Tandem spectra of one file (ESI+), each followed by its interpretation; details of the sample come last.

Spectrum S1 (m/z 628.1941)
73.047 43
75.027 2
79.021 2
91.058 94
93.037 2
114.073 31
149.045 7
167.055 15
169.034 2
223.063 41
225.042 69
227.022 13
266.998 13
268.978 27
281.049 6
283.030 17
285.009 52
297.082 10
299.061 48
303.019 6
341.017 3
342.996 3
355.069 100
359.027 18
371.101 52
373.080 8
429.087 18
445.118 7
Likely siloxane background ion. Confidence 0.95. Observed at 9.0 min.

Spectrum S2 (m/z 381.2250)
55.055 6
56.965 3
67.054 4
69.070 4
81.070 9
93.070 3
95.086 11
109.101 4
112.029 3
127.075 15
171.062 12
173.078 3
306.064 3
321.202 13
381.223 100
Fragments with one fitting formula: 127.075 C7H11O2+, 109.101 C8H13+, 95.086 C7H11+, 93.070 C7H9+, 81.070 C6H9+, 69.070 C5H9+, 67.054 C5H7+, 55.055 C4H7+. Observed at 7.1 min.

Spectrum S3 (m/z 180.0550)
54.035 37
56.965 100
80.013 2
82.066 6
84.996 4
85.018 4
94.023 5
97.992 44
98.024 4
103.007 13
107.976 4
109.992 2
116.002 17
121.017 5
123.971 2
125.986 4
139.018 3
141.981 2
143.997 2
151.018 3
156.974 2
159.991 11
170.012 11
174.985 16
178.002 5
Fragments with one fitting formula: 54.035 C3H4N+. Observed at 4.2 min.

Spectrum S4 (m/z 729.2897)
69.892 7
83.050 11 C5H7O+
107.049 100 C7H7O+
121.065 3
149.060 5 C9H9O2+
159.080 4 C11H11O+
415.176 4
563.226 24 C32H35O9+
Tentatively O=C(CCc1ccc(O)cc1)OCC(COC(=O)CCc1ccc(O)cc1)(COC(=O)CCc1ccc(O)cc1)COC(=O)CCc1ccc(O)cc1 (C41H44O12, [M+H]+). Confidence 0.69. Observed at 10.5 min.
Structure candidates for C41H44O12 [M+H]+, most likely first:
  O=C(CCc1ccc(O)cc1)OCC(COC(=O)CCc1ccc(O)cc1)(COC(=O)CCc1ccc(O)cc1)COC(=O)CCc1ccc(O)cc1 0.69
  not listed 0.31

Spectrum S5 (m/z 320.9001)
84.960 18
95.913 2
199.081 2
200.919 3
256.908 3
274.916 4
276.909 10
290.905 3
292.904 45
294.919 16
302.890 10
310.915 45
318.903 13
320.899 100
Likely inorganic or metal-containing ion. Confidence 0.80. Observed at 1.8 min.

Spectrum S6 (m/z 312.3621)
57.071 6 C4H9+
58.066 1 C3H8N+
60.081 20 C3H10N+
71.086 2 C5H11+
88.076 1
95.086 1
113.004 1
161.115 1
167.951 1
230.140 2
254.138 1
260.749 1
312.362 100 precursor
[M]+ of C21H46N; probably trimethyl(octadecyl)azanium, CCCCCCCCCCCCCCCCCC[N+](C)(C)C or a near isomer. Likely class: Organonitrogen compounds. Confidence 0.76. Observed at 7.8 min.
Structure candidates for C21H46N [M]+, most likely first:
  trimethyl(octadecyl)azanium, CCCCCCCCCCCCCCCCCC[N+](C)(C)C 0.76
  not listed 0.24

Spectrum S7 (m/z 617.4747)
55.055 1
57.071 1
69.071 2 C5H9+
73.061 2
83.086 2
89.039 2
95.086 2
117.033 11 C8H5O+
117.924 1
143.848 1
145.028 20 C9H5O2+
177.054 61 C10H9O3+
186.056 2
319.225 14 C18H32NaO3+
400.768 2
465.793 1
533.214 1
533.310 1
617.478 100 precursor
Tentative composition C36H66NaO6+. Another ion of the same compound would help confirm this. Confidence 0.57. Observed at 9.3 min.

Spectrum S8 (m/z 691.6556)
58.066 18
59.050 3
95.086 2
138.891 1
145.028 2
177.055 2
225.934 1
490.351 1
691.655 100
Fragments with one fitting formula: 95.086 C7H11+, 59.050 C3H7O+, 58.066 C3H8N+. Observed at 10.3 min.

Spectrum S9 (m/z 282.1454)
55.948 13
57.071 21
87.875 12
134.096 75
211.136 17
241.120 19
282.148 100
Fragments with one fitting formula: 134.096 C9H12N+, 57.071 C4H9+. Observed at 11.8 min.

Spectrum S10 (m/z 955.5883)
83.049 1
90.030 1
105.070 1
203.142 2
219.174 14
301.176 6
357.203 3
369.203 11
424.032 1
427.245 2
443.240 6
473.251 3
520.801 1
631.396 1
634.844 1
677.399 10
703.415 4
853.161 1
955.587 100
Fragments with one fitting formula: 105.070 C8H9+, 83.049 C5H7O+. Observed at 9.3 min.

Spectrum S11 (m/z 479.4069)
67.055 2 C5H7+
69.070 2 C5H9+
79.896 1
81.070 2 C6H9+
83.086 2 C6H11+
91.054 2 C7H7+
95.086 2 C7H11+
105.070 2 C8H9+
107.086 3 C8H11+
131.085 2 C10H11+
133.101 2 C10H13+
135.117 7 C10H15+
146.856 2
149.133 2 C11H17+
159.080 3
259.241 8 C19H31+
411.749 2
479.406 100 precursor
Ion C28H56NaO4+, likely [M+Na]+ of C28H56O4; structure open. Another ion of the same compound would help confirm this. Confidence 0.81. Observed at 8.7 min.

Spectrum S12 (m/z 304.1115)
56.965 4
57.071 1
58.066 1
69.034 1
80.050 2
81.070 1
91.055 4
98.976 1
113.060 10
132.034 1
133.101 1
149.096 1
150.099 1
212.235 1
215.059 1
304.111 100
Fragments with one fitting formula: 149.096 C10H13O+, 133.101 C10H13+, 113.060 C6H9O2+, 91.055 C7H7+, 81.070 C6H9+, 80.050 C5H6N+, 69.034 C4H5O+, 58.066 C3H8N+, 57.071 C4H9+. Observed at 7.5 min.

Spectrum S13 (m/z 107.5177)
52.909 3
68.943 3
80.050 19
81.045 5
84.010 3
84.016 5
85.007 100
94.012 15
Not annotated. Observed at 12.3 min.

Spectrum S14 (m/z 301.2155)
56.965 2
84.960 8
88.953 2
93.070 2
105.070 2
109.101 3
117.070 14 C9H9+
121.101 2
129.070 3
143.085 2
145.065 4
157.065 3
159.117 4
171.080 8 C12H11O+
173.096 3
180.931 3
187.112 100 C13H15O+
199.112 8 C14H15O+
213.127 3
225.055 4
236.920 3
254.935 3
259.936 3
301.215 69 precursor
Ion C20H29O2+, likely [M+H]+ of C20H28O2; structure open. Confidence 0.82. Observed at 6.3 min.
Structure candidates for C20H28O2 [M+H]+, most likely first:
  7-oxodehydroabietinol, CC(C)c1ccc2c(c1)C(=O)CC1C(C)(CO)CCCC21C 0.23
  not listed 0.77

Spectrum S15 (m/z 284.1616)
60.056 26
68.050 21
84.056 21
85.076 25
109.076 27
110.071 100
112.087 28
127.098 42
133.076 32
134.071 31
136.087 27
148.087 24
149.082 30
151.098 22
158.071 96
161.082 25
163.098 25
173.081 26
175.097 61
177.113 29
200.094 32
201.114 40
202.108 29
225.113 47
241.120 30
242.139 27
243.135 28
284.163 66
Fragments with one fitting formula: 163.098 C8H11N4+, 151.098 C7H11N4+, 148.087 C8H10N3+, 136.087 C7H10N3+, 134.071 C7H8N3+, 133.076 C8H9N2+, 127.098 C5H11N4+, 112.087 C5H10N3+, 110.071 C5H8N3+, 109.076 C6H9N2+, 85.076 C4H9N2+, 68.050 C4H6N+. Observed at 10.7 min.

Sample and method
Acquired on: Q Exactive Plus
Sample: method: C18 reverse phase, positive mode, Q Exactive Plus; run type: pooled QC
Dataset: Universtiy of Oklahoma USA soils 2019
Keywords: soil, citizen science
